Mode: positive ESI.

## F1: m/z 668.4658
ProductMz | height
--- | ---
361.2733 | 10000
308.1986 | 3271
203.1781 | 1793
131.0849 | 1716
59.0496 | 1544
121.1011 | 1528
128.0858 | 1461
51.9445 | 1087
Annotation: Ion formula probably C37H67NO7P+. Class: Glycerophospholipids.
Annotated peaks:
- m/z 59.0496 C3H7O+
- m/z 121.1011 C9H13+
- m/z 131.0849 C10H11+
- m/z 308.1986 C14H31NO4P+
- m/z 361.2733 C23H37O3+

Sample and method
Source: Homo sapiens
Acquired on: Thermo Q Exactive Orbitrap
Extract: butanol-methanol 1:1
Material: prostate cancer cells
Genotype: THEM6 knockout 2 (CRISPR)
Strain: 22Rv1
This injection: condition: 22rv1_T6_KO2; chromatography: Reversed phase; Acquity CSH C18 (100 x 2.1mm, 1.7um)
Dataset: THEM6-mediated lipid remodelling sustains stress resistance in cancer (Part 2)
